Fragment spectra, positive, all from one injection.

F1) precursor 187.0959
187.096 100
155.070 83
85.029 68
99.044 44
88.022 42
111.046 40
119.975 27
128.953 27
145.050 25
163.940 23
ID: Ion formula probably C9H15O4+. (p = 0.59). RT = 0.4 min.
Fragment ions: 85.029: C4H5O2+; 99.044: C5H7O2+; 111.046: C6H7O2+; 145.050: C6H9O4+; 155.070: C8H11O3+; 187.096: C9H15O4+ precursor

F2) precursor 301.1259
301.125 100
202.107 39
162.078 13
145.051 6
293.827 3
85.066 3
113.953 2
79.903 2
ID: No formula scored well. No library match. RT = 0.5 min

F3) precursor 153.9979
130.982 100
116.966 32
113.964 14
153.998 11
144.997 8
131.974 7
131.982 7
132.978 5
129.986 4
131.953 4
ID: Reads as inorganic or metal-containing ion. (p = 0.80). RT = 0.5 min

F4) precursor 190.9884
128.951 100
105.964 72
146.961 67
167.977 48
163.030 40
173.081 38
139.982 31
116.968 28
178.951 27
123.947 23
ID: Reads as inorganic or metal-containing ion. (p = 0.80). RT = 0.5 min

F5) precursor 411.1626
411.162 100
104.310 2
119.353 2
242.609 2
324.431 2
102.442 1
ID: Composition C18H28NaO9+; not identified further. Another ion of the same compound would help confirm this. RT = 0.5 min

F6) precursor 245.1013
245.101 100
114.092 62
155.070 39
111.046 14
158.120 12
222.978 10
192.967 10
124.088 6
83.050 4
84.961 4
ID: Ion formula probably C10H14N4NaO2+. A better scan would help confirm this. (p = 0.79). RT = 0.5 min.
Fragment ions: 83.050: C5H7O+; 111.046: C6H7O2+; 114.092: C6H12NO+; 124.088: C6H10N3+; 245.101: C10H14N4NaO2+ precursor

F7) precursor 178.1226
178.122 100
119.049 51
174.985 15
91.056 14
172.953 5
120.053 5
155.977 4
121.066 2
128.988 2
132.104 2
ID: Composition C11H16NO+; not identified further. A better scan would help confirm this. (p = 0.98). RT = 0.5 min.
Fragment ions: 91.056: C7H7+; 119.049: C8H7O+; 121.066: C8H9O+; 178.122: C11H16NO+ precursor

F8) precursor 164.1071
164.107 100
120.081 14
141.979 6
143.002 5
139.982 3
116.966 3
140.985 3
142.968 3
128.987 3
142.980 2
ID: No formula scored well. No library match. RT = 0.6 min

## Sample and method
Organism or sample type: Homo sapiens
Instrument: Q Exactive
Study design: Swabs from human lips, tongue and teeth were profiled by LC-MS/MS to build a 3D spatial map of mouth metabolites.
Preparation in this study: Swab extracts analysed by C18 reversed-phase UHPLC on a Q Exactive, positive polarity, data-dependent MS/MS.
Method: C18 RP-UHPLC, Q Exactive, positive mode
Material: mouth swab
Dataset: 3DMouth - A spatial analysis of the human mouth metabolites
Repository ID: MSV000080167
